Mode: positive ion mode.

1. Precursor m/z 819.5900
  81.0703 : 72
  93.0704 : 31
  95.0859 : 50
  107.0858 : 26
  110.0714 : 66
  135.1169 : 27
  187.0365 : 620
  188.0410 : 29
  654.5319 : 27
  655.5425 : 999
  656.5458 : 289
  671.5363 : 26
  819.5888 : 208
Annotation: By mass alone: 110.0714 C5H8N3+, 95.0859 C7H11+, 81.0703 C6H9+. No confident formula. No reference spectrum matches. Eluted at 597 s.

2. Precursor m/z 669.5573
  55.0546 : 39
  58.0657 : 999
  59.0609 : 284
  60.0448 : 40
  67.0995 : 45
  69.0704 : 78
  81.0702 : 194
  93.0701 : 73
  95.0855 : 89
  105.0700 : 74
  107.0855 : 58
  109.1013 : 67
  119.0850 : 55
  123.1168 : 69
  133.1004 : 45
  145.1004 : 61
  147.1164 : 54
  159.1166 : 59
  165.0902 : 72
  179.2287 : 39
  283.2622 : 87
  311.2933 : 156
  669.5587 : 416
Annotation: By mass alone: 159.1166 C12H15+, 123.1168 C9H15+, 109.1013 C8H13+, 107.0855 C8H11+, 105.0700 C8H9+, 95.0855 C7H11+, 93.0701 C7H9+, 81.0702 C6H9+, 69.0704 C5H9+, 59.0609 C2H7N2+, 58.0657 C3H8N+. No confident formula. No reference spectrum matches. Eluted at 609 s.

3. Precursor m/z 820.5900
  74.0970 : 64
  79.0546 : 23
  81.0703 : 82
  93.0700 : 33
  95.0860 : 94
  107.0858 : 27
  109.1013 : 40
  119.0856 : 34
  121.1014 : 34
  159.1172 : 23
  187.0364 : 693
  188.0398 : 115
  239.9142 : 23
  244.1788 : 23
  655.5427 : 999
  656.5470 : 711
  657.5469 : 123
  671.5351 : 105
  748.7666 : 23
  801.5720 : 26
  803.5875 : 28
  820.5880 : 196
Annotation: Tentative composition C53H80NaO5+. What was isolated is the M+1 isotope of that ion. Confidence 0.52. Eluted at 598 s.

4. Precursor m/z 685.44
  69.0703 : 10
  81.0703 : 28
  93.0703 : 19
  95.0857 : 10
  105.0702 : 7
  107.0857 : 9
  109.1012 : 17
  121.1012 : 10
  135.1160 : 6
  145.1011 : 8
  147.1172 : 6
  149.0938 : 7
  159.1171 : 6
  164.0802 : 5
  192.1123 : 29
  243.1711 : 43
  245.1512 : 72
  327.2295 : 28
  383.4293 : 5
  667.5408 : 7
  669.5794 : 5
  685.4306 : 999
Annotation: By mass alone: 159.1171 C12H15+, 147.1172 C11H15+, 145.1011 C11H13+, 109.1012 C8H13+, 107.0857 C8H11+, 105.0702 C8H9+, 95.0857 C7H11+, 93.0703 C7H9+, 81.0703 C6H9+, 69.0703 C5H9+. No confident formula. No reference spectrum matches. Eluted at 599 s.

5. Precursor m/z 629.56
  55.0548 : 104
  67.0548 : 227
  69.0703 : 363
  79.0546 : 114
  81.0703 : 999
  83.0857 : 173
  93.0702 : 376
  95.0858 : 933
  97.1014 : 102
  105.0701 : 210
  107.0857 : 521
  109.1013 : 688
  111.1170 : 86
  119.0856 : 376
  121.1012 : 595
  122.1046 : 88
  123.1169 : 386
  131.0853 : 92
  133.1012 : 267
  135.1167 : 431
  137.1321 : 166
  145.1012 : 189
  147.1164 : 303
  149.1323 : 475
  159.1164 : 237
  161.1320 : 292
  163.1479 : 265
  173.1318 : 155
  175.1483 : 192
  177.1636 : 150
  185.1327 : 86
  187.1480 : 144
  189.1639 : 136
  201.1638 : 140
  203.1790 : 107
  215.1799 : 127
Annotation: By mass alone: 163.1479 C12H19+, 149.1323 C11H17+, 145.1012 C11H13+, 131.0853 C10H11+, 123.1169 C9H15+, 119.0856 C9H11+, 111.1170 C8H15+, 109.1013 C8H13+, 107.0857 C8H11+, 105.0701 C8H9+, 97.1014 C7H13+, 95.0858 C7H11+, 93.0702 C7H9+, 83.0857 C6H11+, 81.0703 C6H9+, 79.0546 C6H7+, 69.0703 C5H9+, 55.0548 C4H7+. No confident formula. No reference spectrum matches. Eluted at 602 s.

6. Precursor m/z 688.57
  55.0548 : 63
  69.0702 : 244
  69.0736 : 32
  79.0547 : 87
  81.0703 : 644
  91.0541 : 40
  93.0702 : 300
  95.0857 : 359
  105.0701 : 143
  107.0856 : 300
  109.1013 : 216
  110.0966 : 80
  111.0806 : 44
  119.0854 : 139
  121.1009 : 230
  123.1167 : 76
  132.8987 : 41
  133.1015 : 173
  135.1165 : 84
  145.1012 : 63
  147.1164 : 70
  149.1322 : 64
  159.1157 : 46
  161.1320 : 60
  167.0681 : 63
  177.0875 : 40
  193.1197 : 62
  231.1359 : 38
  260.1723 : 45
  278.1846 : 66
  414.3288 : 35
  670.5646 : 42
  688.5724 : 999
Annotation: By mass alone: 149.1322 C11H17+, 145.1012 C11H13+, 123.1167 C9H15+, 119.0854 C9H11+, 111.0806 C7H11O+, 110.0966 C7H12N+, 109.1013 C8H13+, 107.0856 C8H11+, 105.0701 C8H9+, 95.0857 C7H11+, 93.0702 C7H9+, 91.0541 C7H7+, 81.0703 C6H9+, 79.0547 C6H7+, 69.0702 C5H9+. No confident formula. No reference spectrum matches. Eluted at 608 s.

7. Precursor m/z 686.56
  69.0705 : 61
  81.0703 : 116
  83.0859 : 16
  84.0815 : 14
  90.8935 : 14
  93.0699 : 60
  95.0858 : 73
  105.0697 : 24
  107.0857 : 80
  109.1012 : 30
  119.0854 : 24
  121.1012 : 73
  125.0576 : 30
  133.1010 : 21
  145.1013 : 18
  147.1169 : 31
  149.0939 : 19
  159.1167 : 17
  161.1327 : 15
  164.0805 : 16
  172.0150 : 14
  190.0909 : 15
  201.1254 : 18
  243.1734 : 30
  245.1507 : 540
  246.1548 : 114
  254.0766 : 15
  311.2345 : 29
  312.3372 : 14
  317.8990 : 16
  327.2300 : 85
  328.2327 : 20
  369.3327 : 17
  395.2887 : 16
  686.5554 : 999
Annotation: By mass alone: 147.1169 C11H15+, 109.1012 C8H13+, 107.0857 C8H11+, 95.0858 C7H11+, 93.0699 C7H9+, 81.0703 C6H9+. No confident formula. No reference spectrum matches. Eluted at 596 s.

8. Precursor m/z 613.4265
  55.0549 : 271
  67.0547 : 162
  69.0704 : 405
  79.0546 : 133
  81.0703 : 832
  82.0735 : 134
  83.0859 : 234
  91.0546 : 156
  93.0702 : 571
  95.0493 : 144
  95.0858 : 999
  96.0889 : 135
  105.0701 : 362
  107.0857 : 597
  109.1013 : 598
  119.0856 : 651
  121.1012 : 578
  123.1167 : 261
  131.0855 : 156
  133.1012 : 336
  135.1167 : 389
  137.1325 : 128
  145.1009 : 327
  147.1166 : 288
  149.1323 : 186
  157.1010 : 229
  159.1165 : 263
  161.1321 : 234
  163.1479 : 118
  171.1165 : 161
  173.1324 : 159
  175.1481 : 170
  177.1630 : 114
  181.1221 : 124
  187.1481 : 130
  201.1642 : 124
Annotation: By mass alone: 173.1324 C13H17+, 171.1165 C13H15+, 163.1479 C12H19+, 159.1165 C12H15+, 157.1010 C12H13+, 149.1323 C11H17+, 147.1166 C11H15+, 145.1009 C11H13+, 137.1325 C10H17+, 131.0855 C10H11+, 123.1167 C9H15+, 119.0856 C9H11+, 109.1013 C8H13+, 107.0857 C8H11+, 105.0701 C8H9+, 95.0858 C7H11+, 95.0493 C6H7O+, 93.0702 C7H9+, 91.0546 C7H7+, 83.0859 C6H11+, 81.0703 C6H9+, 79.0546 C6H7+, 69.0704 C5H9+, 67.0547 C5H7+. Often a marker: 91.0546 (benzyl or tropylium); isomers are possible. No confident formula. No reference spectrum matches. Eluted at 604 s.

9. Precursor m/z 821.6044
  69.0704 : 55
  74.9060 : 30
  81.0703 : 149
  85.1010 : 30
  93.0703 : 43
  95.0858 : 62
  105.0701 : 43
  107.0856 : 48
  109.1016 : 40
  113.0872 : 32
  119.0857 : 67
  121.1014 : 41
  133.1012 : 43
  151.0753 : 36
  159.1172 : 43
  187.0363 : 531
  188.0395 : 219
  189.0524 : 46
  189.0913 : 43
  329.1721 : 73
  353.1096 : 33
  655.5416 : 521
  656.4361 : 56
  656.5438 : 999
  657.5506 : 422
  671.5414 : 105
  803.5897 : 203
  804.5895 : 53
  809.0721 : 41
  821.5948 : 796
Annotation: By mass alone: 119.0857 C9H11+, 95.0858 C7H11+, 81.0703 C6H9+, 69.0704 C5H9+. No confident formula. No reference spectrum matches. Eluted at 595 s.

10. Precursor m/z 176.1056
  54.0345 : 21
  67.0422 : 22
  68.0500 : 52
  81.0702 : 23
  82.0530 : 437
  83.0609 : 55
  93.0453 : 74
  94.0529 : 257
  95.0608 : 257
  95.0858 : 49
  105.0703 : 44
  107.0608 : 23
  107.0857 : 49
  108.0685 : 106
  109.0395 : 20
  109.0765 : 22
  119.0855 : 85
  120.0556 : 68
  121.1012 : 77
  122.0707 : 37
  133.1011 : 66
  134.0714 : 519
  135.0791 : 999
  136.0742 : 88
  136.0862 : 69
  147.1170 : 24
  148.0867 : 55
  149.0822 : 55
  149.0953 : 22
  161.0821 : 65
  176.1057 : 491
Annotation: By mass alone: 161.0821 C8H9N4+, 149.0822 C7H9N4+, 148.0867 C8H10N3+, 134.0714 C7H8N3+, 120.0556 C6H6N3+, 119.0855 C9H11+, 68.0500 C4H6N+. No confident formula. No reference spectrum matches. Eluted at 598 s.

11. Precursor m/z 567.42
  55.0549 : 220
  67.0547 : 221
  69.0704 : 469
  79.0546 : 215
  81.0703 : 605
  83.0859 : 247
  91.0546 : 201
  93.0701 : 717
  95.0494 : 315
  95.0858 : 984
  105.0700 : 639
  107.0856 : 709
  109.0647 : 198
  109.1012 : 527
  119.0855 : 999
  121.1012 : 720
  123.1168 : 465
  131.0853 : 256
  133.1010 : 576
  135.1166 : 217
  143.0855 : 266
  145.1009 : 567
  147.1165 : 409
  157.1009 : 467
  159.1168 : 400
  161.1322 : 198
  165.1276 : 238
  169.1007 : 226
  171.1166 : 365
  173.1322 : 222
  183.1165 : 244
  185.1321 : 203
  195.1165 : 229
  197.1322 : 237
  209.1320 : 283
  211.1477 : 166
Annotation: By mass alone: 173.1322 C13H17+, 171.1166 C13H15+, 165.1276 C11H17O+, 161.1322 C12H17+, 159.1168 C12H15+, 157.1009 C12H13+, 147.1165 C11H15+, 145.1009 C11H13+, 143.0855 C11H11+, 131.0853 C10H11+, 123.1168 C9H15+, 119.0855 C9H11+, 109.1012 C8H13+, 109.0647 C7H9O+, 107.0856 C8H11+, 105.0700 C8H9+, 95.0858 C7H11+, 95.0494 C6H7O+, 93.0701 C7H9+, 91.0546 C7H7+, 83.0859 C6H11+, 81.0703 C6H9+, 79.0546 C6H7+, 69.0704 C5H9+, 67.0547 C5H7+. Often a marker: 91.0546 (benzyl or tropylium); isomers are possible. No confident formula. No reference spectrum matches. Eluted at 603 s.

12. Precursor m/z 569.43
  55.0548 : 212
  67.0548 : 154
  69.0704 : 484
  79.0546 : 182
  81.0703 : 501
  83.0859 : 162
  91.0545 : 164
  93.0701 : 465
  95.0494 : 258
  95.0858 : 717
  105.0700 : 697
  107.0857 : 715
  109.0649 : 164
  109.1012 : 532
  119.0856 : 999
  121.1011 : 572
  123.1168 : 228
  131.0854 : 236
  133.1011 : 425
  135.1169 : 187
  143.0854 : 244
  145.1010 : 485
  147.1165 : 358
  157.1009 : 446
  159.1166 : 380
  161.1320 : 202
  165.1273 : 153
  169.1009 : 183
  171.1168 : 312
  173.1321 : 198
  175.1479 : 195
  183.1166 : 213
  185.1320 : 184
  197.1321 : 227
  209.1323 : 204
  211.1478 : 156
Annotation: By mass alone: 171.1168 C13H15+, 169.1009 C13H13+, 165.1273 C11H17O+, 159.1166 C12H15+, 157.1009 C12H13+, 147.1165 C11H15+, 145.1010 C11H13+, 143.0854 C11H11+, 131.0854 C10H11+, 123.1168 C9H15+, 119.0856 C9H11+, 109.1012 C8H13+, 109.0649 C7H9O+, 107.0857 C8H11+, 105.0700 C8H9+, 95.0858 C7H11+, 95.0494 C6H7O+, 93.0701 C7H9+, 91.0545 C7H7+, 83.0859 C6H11+, 81.0703 C6H9+, 79.0546 C6H7+, 69.0704 C5H9+. Often a marker: 91.0545 (benzyl or tropylium); isomers are possible. No confident formula. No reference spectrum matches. Eluted at 603 s.

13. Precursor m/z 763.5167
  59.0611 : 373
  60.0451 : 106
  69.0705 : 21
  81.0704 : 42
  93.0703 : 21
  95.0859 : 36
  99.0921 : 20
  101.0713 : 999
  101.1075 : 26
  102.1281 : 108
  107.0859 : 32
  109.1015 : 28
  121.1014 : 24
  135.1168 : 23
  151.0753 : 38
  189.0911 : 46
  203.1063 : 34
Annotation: By mass alone: 102.1281 C6H16N+, 101.0713 C4H9N2O+. No confident formula. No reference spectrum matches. Eluted at 599 s.

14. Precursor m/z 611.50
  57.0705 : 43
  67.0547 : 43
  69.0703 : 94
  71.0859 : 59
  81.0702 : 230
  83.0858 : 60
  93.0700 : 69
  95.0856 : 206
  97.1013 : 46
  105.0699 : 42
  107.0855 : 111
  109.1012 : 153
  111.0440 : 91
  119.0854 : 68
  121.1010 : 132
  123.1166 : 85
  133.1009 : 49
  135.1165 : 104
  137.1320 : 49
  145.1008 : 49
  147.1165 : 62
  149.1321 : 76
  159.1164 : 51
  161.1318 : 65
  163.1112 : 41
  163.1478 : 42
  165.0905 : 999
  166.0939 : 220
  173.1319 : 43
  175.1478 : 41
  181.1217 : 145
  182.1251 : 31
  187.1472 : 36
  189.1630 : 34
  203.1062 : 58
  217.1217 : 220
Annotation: By mass alone: 123.1166 C9H15+, 119.0854 C9H11+, 111.0440 C6H7O2+, 109.1012 C8H13+, 107.0855 C8H11+, 95.0856 C7H11+, 93.0700 C7H9+, 83.0858 C6H11+, 81.0702 C6H9+, 71.0859 C5H11+, 69.0703 C5H9+. No confident formula. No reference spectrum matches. Eluted at 609 s.

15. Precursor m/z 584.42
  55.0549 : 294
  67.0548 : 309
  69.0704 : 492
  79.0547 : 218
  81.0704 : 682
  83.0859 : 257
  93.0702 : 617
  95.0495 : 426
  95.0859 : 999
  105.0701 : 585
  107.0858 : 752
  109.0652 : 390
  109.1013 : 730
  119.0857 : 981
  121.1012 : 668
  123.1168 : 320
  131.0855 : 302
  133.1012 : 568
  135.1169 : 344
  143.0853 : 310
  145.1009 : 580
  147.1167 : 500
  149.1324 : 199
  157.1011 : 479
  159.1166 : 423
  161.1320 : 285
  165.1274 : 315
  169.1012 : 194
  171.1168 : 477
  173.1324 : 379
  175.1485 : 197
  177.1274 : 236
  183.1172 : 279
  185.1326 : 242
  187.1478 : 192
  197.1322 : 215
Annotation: By mass alone: 173.1324 C13H17+, 171.1168 C13H15+, 169.1012 C13H13+, 165.1274 C11H17O+, 159.1166 C12H15+, 157.1011 C12H13+, 149.1324 C11H17+, 147.1167 C11H15+, 145.1009 C11H13+, 143.0853 C11H11+, 131.0855 C10H11+, 123.1168 C9H15+, 119.0857 C9H11+, 109.1013 C8H13+, 109.0652 C7H9O+, 107.0858 C8H11+, 105.0701 C8H9+, 95.0859 C7H11+, 95.0495 C6H7O+, 93.0702 C7H9+, 83.0859 C6H11+, 81.0704 C6H9+, 79.0547 C6H7+, 69.0704 C5H9+. No confident formula. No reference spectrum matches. Eluted at 604 s.

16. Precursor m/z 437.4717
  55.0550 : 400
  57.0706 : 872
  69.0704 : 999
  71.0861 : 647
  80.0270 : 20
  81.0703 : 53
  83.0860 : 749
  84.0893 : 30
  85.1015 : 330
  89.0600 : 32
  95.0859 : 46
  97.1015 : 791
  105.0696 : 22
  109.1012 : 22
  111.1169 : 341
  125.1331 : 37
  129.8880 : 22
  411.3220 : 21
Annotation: By mass alone: 111.1169 C8H15+, 97.1015 C7H13+, 85.1015 C6H13+, 83.0860 C6H11+, 81.0703 C6H9+, 71.0861 C5H11+, 69.0704 C5H9+. No confident formula. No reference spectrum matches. Eluted at 607 s.

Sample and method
Source: Euphorbiaceae
Mass spectrometer: Q-Exactive Plus
Preparation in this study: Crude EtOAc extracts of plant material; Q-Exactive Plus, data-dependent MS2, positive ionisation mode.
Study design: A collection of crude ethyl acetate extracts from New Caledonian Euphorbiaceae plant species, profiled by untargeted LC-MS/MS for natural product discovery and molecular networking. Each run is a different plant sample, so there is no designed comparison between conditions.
Setting: New Caledonia
Material: plant crude extract
Method: Q-Exactive Plus, ddMS2, positive mode
Extract: ethyl acetate
Study: New Caledonian Euphorbiaceae part1
Repository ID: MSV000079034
